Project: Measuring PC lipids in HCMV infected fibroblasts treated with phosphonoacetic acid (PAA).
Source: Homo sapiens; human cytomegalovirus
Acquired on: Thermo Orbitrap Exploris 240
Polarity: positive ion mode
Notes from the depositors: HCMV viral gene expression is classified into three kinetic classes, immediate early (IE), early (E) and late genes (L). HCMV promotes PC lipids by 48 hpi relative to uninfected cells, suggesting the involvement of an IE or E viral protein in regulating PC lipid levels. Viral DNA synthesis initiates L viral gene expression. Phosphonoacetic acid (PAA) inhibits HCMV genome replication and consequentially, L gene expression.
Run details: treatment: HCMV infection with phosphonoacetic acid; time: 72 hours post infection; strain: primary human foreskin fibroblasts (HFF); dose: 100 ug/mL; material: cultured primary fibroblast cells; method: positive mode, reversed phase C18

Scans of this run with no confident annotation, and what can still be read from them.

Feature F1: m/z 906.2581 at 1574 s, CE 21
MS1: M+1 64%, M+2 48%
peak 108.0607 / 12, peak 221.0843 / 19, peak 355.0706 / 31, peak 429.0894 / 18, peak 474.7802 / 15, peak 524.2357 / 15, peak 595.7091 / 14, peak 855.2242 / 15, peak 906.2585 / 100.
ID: Reads as siloxane background ion. This scan alone may not settle the call. (p = 0.93)

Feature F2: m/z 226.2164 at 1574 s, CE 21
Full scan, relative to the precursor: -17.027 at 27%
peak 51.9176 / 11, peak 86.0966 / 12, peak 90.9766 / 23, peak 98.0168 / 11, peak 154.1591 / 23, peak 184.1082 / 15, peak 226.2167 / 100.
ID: Best ion formula, uncertain: C14H28NO+. This scan alone may not settle the call.

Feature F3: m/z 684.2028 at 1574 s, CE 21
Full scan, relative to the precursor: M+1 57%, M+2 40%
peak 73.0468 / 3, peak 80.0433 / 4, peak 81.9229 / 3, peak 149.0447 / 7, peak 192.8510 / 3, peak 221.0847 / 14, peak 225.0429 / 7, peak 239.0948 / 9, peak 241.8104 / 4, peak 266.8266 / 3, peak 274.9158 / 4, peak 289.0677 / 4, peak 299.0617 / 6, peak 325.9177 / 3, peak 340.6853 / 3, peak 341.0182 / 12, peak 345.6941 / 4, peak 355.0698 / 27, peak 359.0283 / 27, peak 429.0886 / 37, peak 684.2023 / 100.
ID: Reads as siloxane background ion. (p = 0.95)

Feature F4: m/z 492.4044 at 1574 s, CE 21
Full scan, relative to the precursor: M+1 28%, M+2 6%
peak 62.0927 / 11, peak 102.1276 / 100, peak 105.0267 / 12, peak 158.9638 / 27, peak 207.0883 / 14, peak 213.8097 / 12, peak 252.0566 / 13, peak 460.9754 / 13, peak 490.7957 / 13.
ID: [M+H]+ of C30H53NO4; a weak lead is CCCCCCNC(=O)CCC(C)C1CCC2C3C(O)CC4CC(O)CCC4(C)C3CC(O)C12C or something close to it. This scan alone may not settle the call. (p = 0.67).
Structure candidates for C30H53NO4 [M+H]+, most likely first: CCCCCCNC(=O)CCC(C)C1CCC2C3C(O)CC4CC(O)CCC4(C)C3CC(O)C12C 36%; CCCCCCNC(=O)CCC(C)C1CCC2C3C(O)C(O)C4CC(O)CCC4(C)C3CCC12C (in silico) 5%; other 59%

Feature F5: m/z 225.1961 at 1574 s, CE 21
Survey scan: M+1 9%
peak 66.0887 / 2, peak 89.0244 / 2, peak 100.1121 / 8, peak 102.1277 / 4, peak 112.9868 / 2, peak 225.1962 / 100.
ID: Fragment formulas: 102.1277 C6H16N+, 100.1121 C6H14N+. C13H25N2O+; most likely C13H24N2O as [M+H]+. No structure assigned. (p = 0.75).
Structure candidates for C13H24N2O [M+H]+, most likely first: Dicyclohexylurea, O=C(NC1CCCCC1)NC1CCCCC1 36%; other 64%

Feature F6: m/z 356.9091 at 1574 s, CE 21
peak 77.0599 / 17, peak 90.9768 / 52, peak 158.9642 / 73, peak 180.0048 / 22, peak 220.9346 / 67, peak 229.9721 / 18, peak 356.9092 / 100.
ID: Reads as inorganic or metal-containing ion. (p = 0.80)

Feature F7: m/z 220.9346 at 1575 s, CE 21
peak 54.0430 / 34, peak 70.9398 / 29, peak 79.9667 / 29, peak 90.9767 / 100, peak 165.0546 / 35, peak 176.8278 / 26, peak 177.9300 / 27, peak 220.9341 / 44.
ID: Reads as inorganic or metal-containing ion. (p = 0.65) The spectrum may be mixed.

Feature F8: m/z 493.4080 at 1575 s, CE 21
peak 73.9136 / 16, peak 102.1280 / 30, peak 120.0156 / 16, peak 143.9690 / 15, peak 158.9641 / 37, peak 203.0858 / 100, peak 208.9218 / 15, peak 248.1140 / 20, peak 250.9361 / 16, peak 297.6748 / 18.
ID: Best ion formula, uncertain: C30H54NO4+. The selected precursor is its M+1 isotope peak. The spectrum may be mixed.

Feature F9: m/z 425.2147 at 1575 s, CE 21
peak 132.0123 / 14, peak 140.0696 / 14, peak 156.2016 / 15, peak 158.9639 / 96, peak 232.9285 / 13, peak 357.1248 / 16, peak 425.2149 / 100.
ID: Best ion formula, uncertain: C20H34NaO8+. This ion alone may not settle the call. Much of the strong signal is not assigned to this ion. The spectrum may be mixed.

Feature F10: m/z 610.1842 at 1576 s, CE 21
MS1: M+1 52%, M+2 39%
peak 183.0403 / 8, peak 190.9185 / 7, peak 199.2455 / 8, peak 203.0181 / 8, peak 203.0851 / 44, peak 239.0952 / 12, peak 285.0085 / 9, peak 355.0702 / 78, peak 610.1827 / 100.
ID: Reads as siloxane background ion. This scan alone may not settle the call. (p = 0.93)

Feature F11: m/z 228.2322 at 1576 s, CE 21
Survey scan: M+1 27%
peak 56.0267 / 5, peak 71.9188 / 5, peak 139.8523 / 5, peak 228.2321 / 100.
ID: Best ion formula, uncertain: C14H30NO+. This scan alone may not settle the call.

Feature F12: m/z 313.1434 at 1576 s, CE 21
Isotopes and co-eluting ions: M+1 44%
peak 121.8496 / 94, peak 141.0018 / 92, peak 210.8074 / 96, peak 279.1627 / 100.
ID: Best ion formula, uncertain: C19H21O4+. This scan alone may not settle the call. Much of the strong signal is not assigned to this ion.

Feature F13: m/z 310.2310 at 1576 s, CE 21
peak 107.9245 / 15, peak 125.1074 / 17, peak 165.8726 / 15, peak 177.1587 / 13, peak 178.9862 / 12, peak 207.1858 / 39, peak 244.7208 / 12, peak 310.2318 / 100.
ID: Best ion formula, uncertain: C17H32N3S+. This scan alone may not settle the call.

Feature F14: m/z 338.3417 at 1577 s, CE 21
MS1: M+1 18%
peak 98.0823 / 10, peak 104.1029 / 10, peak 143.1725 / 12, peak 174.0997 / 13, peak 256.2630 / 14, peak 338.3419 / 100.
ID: Best ion formula, uncertain: C22H44NO+.

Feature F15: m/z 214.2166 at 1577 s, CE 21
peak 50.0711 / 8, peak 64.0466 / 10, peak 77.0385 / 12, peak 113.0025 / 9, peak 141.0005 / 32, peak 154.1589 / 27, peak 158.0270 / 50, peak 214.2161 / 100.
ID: Best ion formula, uncertain: C13H28NO+.

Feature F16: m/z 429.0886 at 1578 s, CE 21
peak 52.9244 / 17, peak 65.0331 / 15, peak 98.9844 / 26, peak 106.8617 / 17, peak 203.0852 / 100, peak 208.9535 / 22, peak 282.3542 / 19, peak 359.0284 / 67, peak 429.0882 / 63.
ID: Reads as siloxane background ion. This scan alone may not settle the call. (p = 0.93) The spectrum may be mixed.

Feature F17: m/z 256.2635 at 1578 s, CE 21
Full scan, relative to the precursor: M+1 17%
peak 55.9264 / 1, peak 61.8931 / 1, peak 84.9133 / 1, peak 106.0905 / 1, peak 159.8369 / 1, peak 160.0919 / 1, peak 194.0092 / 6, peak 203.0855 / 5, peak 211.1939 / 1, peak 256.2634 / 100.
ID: Best ion formula, uncertain: C16H34NO+. This scan alone may not settle the call.

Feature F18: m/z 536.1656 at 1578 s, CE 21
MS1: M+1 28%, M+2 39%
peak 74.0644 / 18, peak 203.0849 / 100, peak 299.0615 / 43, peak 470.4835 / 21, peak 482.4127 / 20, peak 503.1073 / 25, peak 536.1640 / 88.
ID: Reads as siloxane background ion. This scan alone may not settle the call. (p = 0.93)

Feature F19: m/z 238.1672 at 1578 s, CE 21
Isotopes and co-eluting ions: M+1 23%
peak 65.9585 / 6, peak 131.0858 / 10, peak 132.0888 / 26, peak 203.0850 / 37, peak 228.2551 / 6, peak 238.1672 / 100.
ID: The ion is C18H21+. The selected precursor is its M+1 isotope peak.

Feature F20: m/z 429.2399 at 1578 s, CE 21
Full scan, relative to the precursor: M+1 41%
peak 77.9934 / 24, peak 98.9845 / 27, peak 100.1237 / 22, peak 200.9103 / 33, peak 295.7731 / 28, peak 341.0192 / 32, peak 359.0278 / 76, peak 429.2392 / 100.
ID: Reads as siloxane background ion. This scan alone may not settle the call. (p = 0.93)

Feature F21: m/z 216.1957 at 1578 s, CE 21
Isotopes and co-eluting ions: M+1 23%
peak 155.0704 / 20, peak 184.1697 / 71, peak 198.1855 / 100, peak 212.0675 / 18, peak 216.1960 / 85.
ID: Losses from the precursor: H2O to 198.1855, CH4O to 184.1697. C12H26NO2+; most likely C12H25NO2 as [M+H]+. No structure assigned. (p = 0.85)

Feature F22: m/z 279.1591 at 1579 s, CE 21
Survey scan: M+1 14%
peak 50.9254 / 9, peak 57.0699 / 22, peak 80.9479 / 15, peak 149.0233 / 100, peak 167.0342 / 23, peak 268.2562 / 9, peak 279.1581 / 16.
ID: [M+H]+ of C16H22O4; best candidate, uncertain: MEHP, CCCCC(CC)COC(=O)c1ccccc1C(=O)O. (p = 0.65).
Structure candidates for C16H22O4 [M+H]+, most likely first: MEHP, CCCCC(CC)COC(=O)c1ccccc1C(=O)O 65%; Octyl hydrogen phthalate, CCCCCCCCOC(=O)c1ccccc1C(=O)O 4%; other 31%
